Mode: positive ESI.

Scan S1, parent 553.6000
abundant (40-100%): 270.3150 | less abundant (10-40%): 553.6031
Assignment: Ranked ion formulas (unconfirmed): C36H77N2O+ 0.15. Elutes at 209 s.

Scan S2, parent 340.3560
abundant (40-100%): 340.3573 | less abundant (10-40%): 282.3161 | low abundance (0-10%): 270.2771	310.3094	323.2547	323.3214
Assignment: Ion formula probably C22H46NO+. A better scan would help confirm this. Elutes at 210 s.
Peak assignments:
340.3573: precursor
310.3094: C20H40NO+ loss of C2H6
282.3161: C19H40N+ loss of C3H6O
270.2771: C17H36NO+ loss of C5H10

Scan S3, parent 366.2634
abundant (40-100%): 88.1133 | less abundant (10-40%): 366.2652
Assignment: Ion formula probably C21H36NO4+. A better scan would help confirm this. Elutes at 210 s.
Peak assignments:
366.2652: precursor
88.1133: C5H14N+

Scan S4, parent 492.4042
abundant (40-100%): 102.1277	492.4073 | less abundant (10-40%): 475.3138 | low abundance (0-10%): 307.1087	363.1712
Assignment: Ion formula probably C30H54NO4+. A better scan would help confirm this. Elutes at 211 s.

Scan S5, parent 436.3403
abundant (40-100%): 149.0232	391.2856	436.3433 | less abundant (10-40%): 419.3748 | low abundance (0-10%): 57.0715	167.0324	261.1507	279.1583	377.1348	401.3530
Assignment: Ion formula probably C26H46NO4+. A better scan would help confirm this. Elutes at 213 s.
Candidates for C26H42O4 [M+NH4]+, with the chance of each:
Diisononyl phthalate, CC(C)CCCCCCOC(=O)c1ccccc1C(=O)OCCCCCCC(C)C (0.28)
Dinonyl phthalate, CCCCCCCCCOC(=O)c1ccccc1C(=O)OCCCCCCCCC (0.07)
2-octadecoxycarbonylbenzoic acid, CCCCCCCCCCCCCCCCCCOC(=O)c1ccccc1C(=O)O (0.07)
Octyl decyl phthalate, CCCCCCCCCCOC(=O)c1ccccc1C(=O)OCCCCCCCC (0.05)
not listed (0.53)
Peak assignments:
436.3433: precursor
391.2856: C24H39O4+ loss of C2H7N
279.1583: C16H23O4+ loss of C10H23N
149.0232: C8H5O3+

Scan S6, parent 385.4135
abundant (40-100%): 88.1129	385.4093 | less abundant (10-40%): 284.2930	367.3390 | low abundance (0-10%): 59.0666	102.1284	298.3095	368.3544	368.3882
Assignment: Ranked ion formulas (unconfirmed): C24H53N2O+ 0.76. The first would be C24H52N2O as [M+H]+. Assuming C24H53N2O+: fragments: 368.3882 C24H50NO+, 298.3095 C19H40NO+, 284.2930 C18H38NO+, 102.1284 C6H16N+, 88.1129 C5H14N+. Elutes at 218 s.

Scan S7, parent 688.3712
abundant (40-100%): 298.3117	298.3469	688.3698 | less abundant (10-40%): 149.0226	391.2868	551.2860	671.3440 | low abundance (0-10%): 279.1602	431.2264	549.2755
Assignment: Losses from the precursor: NH3 to 671.3440. Elutes at 219 s.

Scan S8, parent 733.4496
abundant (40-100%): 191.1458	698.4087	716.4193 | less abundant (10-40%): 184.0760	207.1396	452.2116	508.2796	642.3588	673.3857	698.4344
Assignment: Ion formula probably C42H61N4O7+. Elutes at 219 s.

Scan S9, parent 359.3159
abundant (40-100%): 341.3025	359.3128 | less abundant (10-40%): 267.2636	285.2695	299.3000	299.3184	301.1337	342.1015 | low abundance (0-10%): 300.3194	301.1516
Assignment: Tentatively the lipid MG 18:0 (C21H42O4, [M+H]+). Elutes at 223 s.

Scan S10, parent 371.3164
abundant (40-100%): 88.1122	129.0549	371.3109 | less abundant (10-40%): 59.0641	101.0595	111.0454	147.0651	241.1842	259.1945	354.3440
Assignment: Fragments with one fitting formula: 88.1122 C5H14N+. Elutes at 223 s.

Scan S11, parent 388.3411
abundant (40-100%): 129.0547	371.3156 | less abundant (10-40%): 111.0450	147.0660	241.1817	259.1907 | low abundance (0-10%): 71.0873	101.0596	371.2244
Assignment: [M+NH4]+ of C22H42O4, probably Di(2-ethylhexyl) adipate, CCCCC(CC)COC(=O)CCCCC(=O)OCC(CC)CCCC. Class: Fatty Acyls. Elutes at 223 s.
Candidates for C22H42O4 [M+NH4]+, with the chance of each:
Di(2-ethylhexyl) adipate, CCCCC(CC)COC(=O)CCCCC(=O)OCC(CC)CCCC (0.85)
Dioctyl adipate, CCCCCCCCOC(=O)CCCCC(=O)OCCCCCCCC (0.07)
not listed (0.08)
Peak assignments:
371.3156: C22H43O4+ loss of NH3
259.1907: C14H27O4+ loss of C8H19N
147.0660: C6H11O4+
129.0547: C6H9O3+
111.0450: C6H7O2+
101.0596: C5H9O2+

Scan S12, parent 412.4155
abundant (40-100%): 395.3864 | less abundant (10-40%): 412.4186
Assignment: Ion formula probably C26H54NO2+. This ion alone may not settle the call. Elutes at 225 s.
Peak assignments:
412.4186: precursor
395.3864: C26H51O2+ loss of NH3

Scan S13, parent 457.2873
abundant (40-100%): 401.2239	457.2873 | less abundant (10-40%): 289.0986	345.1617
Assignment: Likely formula C28H41O3P ([M+H]+, ion C28H42O3P+). Elutes at 225 s.
Candidates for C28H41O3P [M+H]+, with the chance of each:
CC(C)(C)c1cc(C(C)(C)C)c2op(O)oc3c(C(C)(C)C)cc(C(C)(C)C)cc3c2c1 (0.27)
not listed (0.73)
Peak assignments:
457.2873: precursor
401.2239: C24H34O3P+ loss of C4H8
345.1617: C20H26O3P+ loss of C8H16
289.0986: C16H18O3P+ loss of C12H24

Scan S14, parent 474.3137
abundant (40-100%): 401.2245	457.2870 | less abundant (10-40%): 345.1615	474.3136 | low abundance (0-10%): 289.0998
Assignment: Ion formula probably C28H45NO3P+. This ion alone may not settle the call. Elutes at 226 s.
Peak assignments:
474.3136: precursor
457.2870: C28H42O3P+ loss of NH3
401.2245: C24H34O3P+ loss of C4H11N
345.1615: C20H26O3P+ loss of C8H19N
289.0998: C16H18O3P+ loss of C12H27N

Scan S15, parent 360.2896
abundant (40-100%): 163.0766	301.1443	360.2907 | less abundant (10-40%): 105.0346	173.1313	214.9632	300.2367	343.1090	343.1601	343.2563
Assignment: Ion formula probably C23H38NO2+. Elutes at 228 s.

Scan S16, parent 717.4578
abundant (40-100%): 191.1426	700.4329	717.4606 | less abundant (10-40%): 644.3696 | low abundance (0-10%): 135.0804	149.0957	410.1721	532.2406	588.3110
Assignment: Tentatively Antioxidant TH-1790, Cc1cc(C(C)(C)C)c(O)c(C)c1Cn1c(=O)n(Cc2c(C)cc(C(C)(C)C)c(O)c2C)c(=O)n(Cc2c(C)cc(C(C)(C)C)c(O)c2C)c1=O (C42H57N3O6, [M+NH4]+). Elutes at 229 s.
Candidates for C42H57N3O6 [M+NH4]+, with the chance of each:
Antioxidant TH-1790, Cc1cc(C(C)(C)C)c(O)c(C)c1Cn1c(=O)n(Cc2c(C)cc(C(C)(C)C)c(O)c2C)c(=O)n(Cc2c(C)cc(C(C)(C)C)c(O)c2C)c1=O (0.65)
not listed (0.35)
Peak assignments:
717.4606: precursor
700.4329: C42H58N3O6+ loss of NH3
644.3696: C38H50N3O6+ loss of C4H11N
588.3110: C34H42N3O6+ loss of C8H19N
532.2406: C30H34N3O6+ loss of C12H27N
410.1721: C22H24N3O5+
191.1426: C13H19O+
149.0957: C10H13O+
135.0804: C9H11O+

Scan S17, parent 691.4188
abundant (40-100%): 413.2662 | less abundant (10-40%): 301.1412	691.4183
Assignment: Ion formula C40H60NaO8+; adduct and structure open. A better scan would help confirm this. Elutes at 231 s.

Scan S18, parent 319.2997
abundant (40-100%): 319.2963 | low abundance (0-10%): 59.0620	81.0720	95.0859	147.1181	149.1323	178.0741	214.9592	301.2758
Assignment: Fragments with one fitting formula: 149.1323 C11H17+, 95.0859 C7H11+. Elutes at 233 s.

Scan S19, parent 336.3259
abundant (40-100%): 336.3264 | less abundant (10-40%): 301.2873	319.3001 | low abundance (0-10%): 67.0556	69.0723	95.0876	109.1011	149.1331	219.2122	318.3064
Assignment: Ion formula probably C22H42NO+. Elutes at 233 s.
Peak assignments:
336.3264: precursor
319.3001: C22H39O+ loss of NH3
301.2873: C22H37+ loss of H2O + NH3
219.2122: C16H27+ loss of C6H15NO
149.1331: C11H17+ loss of C11H25NO
109.1011: C8H13+

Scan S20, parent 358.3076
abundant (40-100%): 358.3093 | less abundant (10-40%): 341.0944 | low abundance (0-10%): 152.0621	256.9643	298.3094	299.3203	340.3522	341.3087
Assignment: Ion formula probably C22H41NNaO+. This ion alone may not settle the call. Elutes at 233 s.

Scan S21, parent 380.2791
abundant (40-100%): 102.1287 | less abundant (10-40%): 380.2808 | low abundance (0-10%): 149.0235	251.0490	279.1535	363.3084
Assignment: Ranked ion formulas (unconfirmed): C22H38NO4+ 0.53. Assuming C22H38NO4+: assigned ions: 149.0235 C8H5O3+, 102.1287 C6H16N+. Elutes at 233 s.

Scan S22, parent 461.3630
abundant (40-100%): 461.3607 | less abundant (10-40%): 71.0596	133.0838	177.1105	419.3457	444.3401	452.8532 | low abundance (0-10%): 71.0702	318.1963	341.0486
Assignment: Fragments with one fitting formula: 71.0596 C3H7N2+. Elutes at 234 s.

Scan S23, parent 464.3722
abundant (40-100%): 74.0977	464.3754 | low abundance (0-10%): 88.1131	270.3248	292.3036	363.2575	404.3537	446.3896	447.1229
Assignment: Ion formula probably C28H50NO4+. A better scan would help confirm this. Elutes at 234 s.

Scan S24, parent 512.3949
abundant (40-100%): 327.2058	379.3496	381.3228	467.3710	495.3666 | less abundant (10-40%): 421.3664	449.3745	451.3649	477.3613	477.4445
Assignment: Ion formula C29H54NO6+; adduct and structure open. A better scan would help confirm this. Elutes at 234 s.
Peak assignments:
495.3666: C29H51O6+ loss of NH3
467.3710: C28H51O5+ loss of CH3NO
451.3649: C27H49NO4+•
421.3664: C27H49O3+ loss of C2H5NO3
327.2058: C17H29NO5+•

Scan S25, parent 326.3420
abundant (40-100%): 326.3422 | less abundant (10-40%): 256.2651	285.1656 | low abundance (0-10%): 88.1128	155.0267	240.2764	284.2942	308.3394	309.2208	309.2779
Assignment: Ion formula probably C21H44NO+. A better scan would help confirm this. Elutes at 235 s.

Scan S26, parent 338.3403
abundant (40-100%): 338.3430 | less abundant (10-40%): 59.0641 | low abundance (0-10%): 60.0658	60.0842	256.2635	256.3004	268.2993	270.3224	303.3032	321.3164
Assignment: Ion formula C22H44NO+; adduct and structure open. Elutes at 236 s.

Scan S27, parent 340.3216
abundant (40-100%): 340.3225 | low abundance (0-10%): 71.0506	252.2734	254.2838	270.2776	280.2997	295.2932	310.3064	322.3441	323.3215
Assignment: Ion formula probably C21H42NO2+. A better scan would help confirm this. Elutes at 236 s.

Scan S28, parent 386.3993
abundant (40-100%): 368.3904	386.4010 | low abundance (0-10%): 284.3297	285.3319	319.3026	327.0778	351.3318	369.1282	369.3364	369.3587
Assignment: Likely formula C24H51NO2 ([M+H]+, ion C24H52NO2+). Elutes at 240 s.
Peak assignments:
386.4010: precursor
368.3904: C24H50NO+ loss of H2O
284.3297: C19H42N+ loss of C5H10O2

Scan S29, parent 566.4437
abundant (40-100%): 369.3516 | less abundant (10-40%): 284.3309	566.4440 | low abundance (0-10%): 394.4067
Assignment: [M+NH4]+ of C33H56O6; a weak lead is cholesteryl galactoside, CC(C)CCCC(C)C1CCC2C3CC=C4CC(OC5OC(CO)C(O)C(O)C5O)CCC4(C)C3CCC12C or something close to it. A better scan would help confirm this. Elutes at 242 s.
Candidates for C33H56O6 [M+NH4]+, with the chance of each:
cholesteryl galactoside, CC(C)CCCC(C)C1CCC2C3CC=C4CC(OC5OC(CO)C(O)C(O)C5O)CCC4(C)C3CCC12C (0.51)
not listed (0.49)
Peak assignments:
566.4440: precursor
394.4067: C26H52NO+ loss of C7H8O5
369.3516: C27H45+ loss of C6H15NO6
284.3309: C19H42N+

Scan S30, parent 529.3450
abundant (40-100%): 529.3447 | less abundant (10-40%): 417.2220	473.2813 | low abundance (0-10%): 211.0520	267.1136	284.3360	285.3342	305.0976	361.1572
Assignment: Ion formula probably C32H50O4P+. Elutes at 243 s.
Peak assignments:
529.3447: precursor
473.2813: C28H42O4P+ loss of C4H8
417.2220: C24H34O4P+ loss of C8H16
361.1572: C20H26O4P+ loss of C12H24
267.1136: C14H20O3P+
211.0520: C10H12O3P+

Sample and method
Organism: Mus musculus
Time: 24 weeks of age
Strain: C57BL/6
Treatment: high-fat diet
Material: dorsal root ganglia
Data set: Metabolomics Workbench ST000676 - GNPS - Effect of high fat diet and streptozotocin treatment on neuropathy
